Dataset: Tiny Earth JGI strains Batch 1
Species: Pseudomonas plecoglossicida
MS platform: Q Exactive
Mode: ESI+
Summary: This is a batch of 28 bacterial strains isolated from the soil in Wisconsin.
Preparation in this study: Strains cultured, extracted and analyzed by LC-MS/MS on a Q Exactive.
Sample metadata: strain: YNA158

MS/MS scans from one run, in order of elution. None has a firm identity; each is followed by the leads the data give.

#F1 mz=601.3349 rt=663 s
70.0660 = 82 "C4H8N+" / 72.0816 = 8 "C4H10N+" / 86.0972 = 4
112.0763 = 5 "C6H10NO+" / 120.0813 = 5 "C8H10N+" / 126.0554 = 7 "C6H8NO2+"
138.0563 = 3 / 143.0821 = 17 "C6H11N2O2+" / 161.9142 = 3
195.1133 = 5 "C10H15N2O2+" / 229.1553 = 28 "C11H21N2O3+" / 232.1179 = 4
242.1501 = 4 / 263.1397 = 68 "C14H19N2O3+" / 360.1925 = 100 "C19H26N3O4+"
380.8090 = 4 / 427.2668 = 6 "C19H35N6O5+ loss of C11H10O2" / 473.2759 = 14
512.3231 = 6 / 569.2268 = 4 / 574.3210 = 37
601.3338 = 17 "C30H45N6O7+ precursor"
Call: Best ion formula, uncertain: C30H45N6O7+.

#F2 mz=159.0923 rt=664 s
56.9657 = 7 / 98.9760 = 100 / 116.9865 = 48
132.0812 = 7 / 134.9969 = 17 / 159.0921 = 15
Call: Best ion formula, uncertain: C10H11N2+. Much of the strong signal is not assigned to this ion.

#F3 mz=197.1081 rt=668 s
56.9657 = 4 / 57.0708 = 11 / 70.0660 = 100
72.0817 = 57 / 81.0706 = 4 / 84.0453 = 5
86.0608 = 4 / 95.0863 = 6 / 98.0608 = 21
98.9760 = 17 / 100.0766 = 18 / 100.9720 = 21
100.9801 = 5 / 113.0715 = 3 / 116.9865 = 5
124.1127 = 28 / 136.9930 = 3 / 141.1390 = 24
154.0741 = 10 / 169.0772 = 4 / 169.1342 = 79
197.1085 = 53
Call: Small ions: 95.0863 C7H11+.

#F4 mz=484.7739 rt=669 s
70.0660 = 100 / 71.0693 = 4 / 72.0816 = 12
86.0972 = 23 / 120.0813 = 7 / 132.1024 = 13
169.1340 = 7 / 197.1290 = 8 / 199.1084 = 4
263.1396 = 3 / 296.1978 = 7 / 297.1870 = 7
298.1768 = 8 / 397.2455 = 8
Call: Small ions: 169.1340 C9H17N2O+, 132.1024 C6H14NO2+, 120.0813 C8H10N+, 86.0972 C5H12N+.

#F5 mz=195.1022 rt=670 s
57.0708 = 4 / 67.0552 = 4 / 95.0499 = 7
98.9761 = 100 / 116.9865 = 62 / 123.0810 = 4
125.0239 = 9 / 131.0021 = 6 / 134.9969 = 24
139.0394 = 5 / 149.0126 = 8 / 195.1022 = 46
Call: Reads as calcium adduct ion (CaC5H19N2O3+).

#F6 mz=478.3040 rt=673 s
70.0660 = 100 "C4H8N+" / 116.0714 = 5 "C5H10NO2+" / 125.1079 = 9 "C7H13N2+"
222.1608 = 27 "C12H20N3O+" / 229.1553 = 9 "C11H21N2O3+" / 241.1557 = 5 "C12H21N2O3+"
250.1558 = 21 "C13H20N3O2+" / 326.2078 = 11 "C16H28N3O4+ loss of C8H12N2O" / 338.2083 = 13 "C17H28N3O4+ loss of C7H12N2O"
Call: Ion C24H40N5O5+, likely [M+H]+ of C24H39N5O5; structure open.

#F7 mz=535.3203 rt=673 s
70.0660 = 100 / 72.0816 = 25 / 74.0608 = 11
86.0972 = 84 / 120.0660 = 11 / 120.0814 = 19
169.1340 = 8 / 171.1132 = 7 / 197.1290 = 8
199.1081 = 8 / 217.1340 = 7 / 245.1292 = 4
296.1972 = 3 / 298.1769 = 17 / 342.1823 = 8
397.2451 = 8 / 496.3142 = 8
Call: Small ions: 171.1132 C8H15N2O2+, 169.1340 C9H17N2O+, 120.0814 C8H10N+, 120.0660 C4H10NO3+, 86.0972 C5H12N+.

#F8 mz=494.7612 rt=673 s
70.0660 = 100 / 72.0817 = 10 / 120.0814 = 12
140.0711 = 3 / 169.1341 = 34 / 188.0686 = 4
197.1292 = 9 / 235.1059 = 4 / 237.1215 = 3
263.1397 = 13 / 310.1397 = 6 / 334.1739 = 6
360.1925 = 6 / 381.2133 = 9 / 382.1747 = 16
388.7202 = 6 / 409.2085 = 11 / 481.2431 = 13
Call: Small ions: 169.1341 C9H17N2O+, 120.0814 C8H10N+.

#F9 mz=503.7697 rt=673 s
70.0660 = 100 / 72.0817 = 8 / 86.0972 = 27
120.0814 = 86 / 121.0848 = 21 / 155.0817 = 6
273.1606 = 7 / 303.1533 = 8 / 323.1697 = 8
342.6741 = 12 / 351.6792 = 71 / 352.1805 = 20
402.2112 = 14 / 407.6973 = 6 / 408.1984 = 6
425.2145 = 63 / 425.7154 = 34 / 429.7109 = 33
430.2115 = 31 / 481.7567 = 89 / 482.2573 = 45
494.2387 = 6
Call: Small ions: 155.0817 C7H11N2O2+, 120.0814 C8H10N+, 86.0972 C5H12N+.

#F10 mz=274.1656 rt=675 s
57.0708 = 15 "C4H9+" / 84.0451 = 17 "C4H6NO+ loss of C9H18O4" / 102.0556 = 14 "C4H8NO2+ loss of C9H16O3"
120.0450 = 100 "C7H6NO+ loss of C6H18O4" / 121.0483 = 81 / 126.0919 = 7 "C7H12NO+ loss of C6H12O4"
127.0952 = 7 / 127.1122 = 7 "C8H15O+ loss of C5H9NO4" / 130.0503 = 44 "C5H8NO3+ loss of C8H16O2"
144.0447 = 5 "C9H6NO+ loss of C4H18O4" / 145.0481 = 10 / 148.0397 = 13 "C8H6NO2+ loss of C5H18O3"
148.0608 = 42 "C5H10NO4+ loss of C8H14O" / 149.0431 = 16 / 163.0589 = 4
190.0698 = 3 / 246.1325 = 5
Call: Ion C13H24NO5+, likely [M+H]+ of C13H23NO5; structure open.
Possible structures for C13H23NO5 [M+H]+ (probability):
  33% Glu-C8:0, CCCCCCCC(=O)NC(CCC(=O)O)C(=O)O
  5% 2-(4-methylheptanoylamino)pentanedioic acid, CCCC(C)CCC(=O)NC(CCC(=O)O)C(=O)O
  62% something else

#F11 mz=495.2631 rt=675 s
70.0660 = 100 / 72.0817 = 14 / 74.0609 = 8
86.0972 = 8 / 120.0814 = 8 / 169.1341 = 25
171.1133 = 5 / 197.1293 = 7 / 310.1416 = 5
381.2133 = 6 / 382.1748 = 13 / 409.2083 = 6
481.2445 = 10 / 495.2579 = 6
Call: Small ions: 171.1133 C8H15N2O2+, 169.1341 C9H17N2O+, 120.0814 C8H10N+, 86.0972 C5H12N+.

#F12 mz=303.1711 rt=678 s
71.0864 = 9 "C5H11+" / 86.0972 = 10 "C5H12N+" / 130.0656 = 9 "C9H8N+ loss of C8H15NO3"
132.0813 = 5 "C9H10N+ loss of C8H13NO3" / 144.0449 = 4 / 144.0812 = 3
146.0605 = 20 "C9H8NO+ loss of C8H15NO2" / 159.0921 = 46 "C10H11N2+ loss of C7H12O3" / 170.0605 = 3
188.0712 = 100 "C11H10NO2+ loss of C6H13NO" / 205.0978 = 29 "C11H13N2O2+ loss of C6H10O" / 213.0663 = 3
257.1657 = 8 "C16H21N2O+ loss of CH2O2"
Call: Ion C17H23N2O3+, likely [M+H]+ of C17H22N2O3; structure open.
Possible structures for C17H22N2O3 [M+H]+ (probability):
  9% 2-(hexanoylamino)-3-(1H-indol-3-yl)propanoic acid, CCCCCC(=O)NC(Cc1c[nH]c2ccccc12)C(=O)O (in silico)
  8% 3-(1H-indol-3-yl)-2-(3-methylpentanoylamino)propanoic acid, CCC(C)CC(=O)NC(Cc1c[nH]c2ccccc12)C(=O)O
  7% CC(C)C(C)C(=O)NC(Cc1c[nH]c2ccccc12)C(=O)O
  76% something else

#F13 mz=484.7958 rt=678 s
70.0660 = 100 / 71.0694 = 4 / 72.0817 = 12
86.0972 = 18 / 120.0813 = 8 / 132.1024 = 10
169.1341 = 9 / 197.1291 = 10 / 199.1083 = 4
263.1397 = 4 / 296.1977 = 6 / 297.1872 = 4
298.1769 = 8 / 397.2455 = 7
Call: Small ions: 169.1341 C9H17N2O+, 132.1024 C6H14NO2+, 120.0813 C8H10N+, 86.0972 C5H12N+.

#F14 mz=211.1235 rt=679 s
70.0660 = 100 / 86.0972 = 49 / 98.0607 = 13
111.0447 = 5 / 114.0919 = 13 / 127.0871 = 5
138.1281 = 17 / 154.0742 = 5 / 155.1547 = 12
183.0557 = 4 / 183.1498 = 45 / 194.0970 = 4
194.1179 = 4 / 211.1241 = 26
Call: Ion C14H15N2+, likely [M+H]+ of C14H14N2; structure open.

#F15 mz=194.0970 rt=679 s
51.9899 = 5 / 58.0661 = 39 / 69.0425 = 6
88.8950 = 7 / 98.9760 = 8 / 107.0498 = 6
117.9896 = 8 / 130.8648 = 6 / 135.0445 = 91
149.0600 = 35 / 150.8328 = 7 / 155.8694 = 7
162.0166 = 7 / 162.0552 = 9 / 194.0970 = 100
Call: Ion formula C14H12N+; adduct and structure open. This ion alone may not settle the call.

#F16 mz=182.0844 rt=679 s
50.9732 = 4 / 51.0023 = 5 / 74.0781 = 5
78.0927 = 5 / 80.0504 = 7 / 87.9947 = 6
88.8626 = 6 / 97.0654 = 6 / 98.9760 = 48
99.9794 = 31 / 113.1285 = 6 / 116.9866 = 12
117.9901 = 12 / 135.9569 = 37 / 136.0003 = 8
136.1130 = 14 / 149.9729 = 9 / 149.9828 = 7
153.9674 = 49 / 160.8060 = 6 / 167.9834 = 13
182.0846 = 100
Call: Unknown.

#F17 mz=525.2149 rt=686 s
70.0660 = 77 "C4H8N+" / 72.0879 = 6 / 86.0971 = 11 "C5H12N+"
116.0715 = 7 "C5H10NO2+" / 120.0816 = 8 "C8H10N+" / 160.0402 = 6 "C9H6NO2+"
169.1341 = 6 "C9H17N2O+" / 197.1290 = 7 "C10H17N2O2+" / 225.0665 = 70 "C13H9N2O2+"
229.1556 = 12 / 257.1804 = 6 / 260.9520 = 6
264.2386 = 6 / 308.1398 = 67 "C18H18N3O2+" / 334.1192 = 50 "C19H16N3O3+ loss of C11H13NO2"
357.9932 = 6 / 379.1295 = 6 "C21H19N2O5+ loss of C9H10N2" / 383.1154 = 48 "C22H15N4O3+ loss of C8H14O2"
423.0564 = 6 / 467.1729 = 100 "C27H23N4O4+ loss of C3H6O" / 507.2053 = 12 "C30H27N4O4+ loss of H2O"
525.2122 = 6 "C30H29N4O5+ precursor"
Call: Best ion formula, uncertain: C30H29N4O5+.

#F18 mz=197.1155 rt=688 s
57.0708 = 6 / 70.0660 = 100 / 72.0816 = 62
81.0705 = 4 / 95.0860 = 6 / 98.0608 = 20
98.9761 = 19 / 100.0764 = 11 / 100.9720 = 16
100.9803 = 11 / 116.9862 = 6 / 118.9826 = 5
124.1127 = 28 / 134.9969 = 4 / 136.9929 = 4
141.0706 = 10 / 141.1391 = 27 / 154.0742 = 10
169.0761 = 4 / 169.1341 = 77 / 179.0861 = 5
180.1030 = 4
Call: Small ions: 124.1127 C8H14N+.

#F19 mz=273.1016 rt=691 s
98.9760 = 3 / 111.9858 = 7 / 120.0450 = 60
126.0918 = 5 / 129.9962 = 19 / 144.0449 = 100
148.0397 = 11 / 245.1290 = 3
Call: Small ions: 126.0918 C7H12NO+. Ranked ion formulas (unconfirmed): C10H17N4O3S+ (85% of fragment height).

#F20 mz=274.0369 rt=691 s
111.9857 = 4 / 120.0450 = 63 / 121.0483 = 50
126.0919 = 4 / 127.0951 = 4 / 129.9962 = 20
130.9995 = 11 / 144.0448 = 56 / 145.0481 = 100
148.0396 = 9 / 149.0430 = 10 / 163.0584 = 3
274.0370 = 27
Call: Ion formula C13H9N2O3S+; adduct and structure open. What was isolated is the M+1 isotope of that ion.

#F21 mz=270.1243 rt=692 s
55.9973 = 1 / 57.0708 = 1 "C4H9+" / 70.0660 = 1
78.0349 = 1 / 80.0131 = 1 / 86.0969 = 1
96.0001 = 1 / 128.0665 = 1 / 128.0709 = 8 "C6H10NO2+ loss of C9H6N2"
159.0558 = 16 "C9H7N2O+ loss of C6H9NO" / 185.0712 = 5 "C11H9N2O+ loss of C4H7NO" / 187.0506 = 28 "C10H7N2O2+ loss of C5H9N"
193.0974 = 1 "C10H13N2O2+ loss of C5H3N" / 211.1443 = 2 / 213.0665 = 4 "C12H9N2O2+ loss of C3H7N"
224.0818 = 5 "C13H10N3O+ loss of C2H6O" / 228.0863 = 2 / 252.1462 = 2
256.0792 = 1 / 270.1240 = 100 "C15H16N3O2+ precursor"
Call: Ion C15H16N3O2+, likely [M+H]+ of C15H15N3O2; structure open.

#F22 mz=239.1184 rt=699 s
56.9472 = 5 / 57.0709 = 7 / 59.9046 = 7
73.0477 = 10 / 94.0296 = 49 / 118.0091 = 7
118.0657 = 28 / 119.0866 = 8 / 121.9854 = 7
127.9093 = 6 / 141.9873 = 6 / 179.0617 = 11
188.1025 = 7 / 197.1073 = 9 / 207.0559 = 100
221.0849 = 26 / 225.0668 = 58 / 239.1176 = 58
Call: Ion formula C15H15N2O+; adduct and structure open. This ion alone may not settle the call.
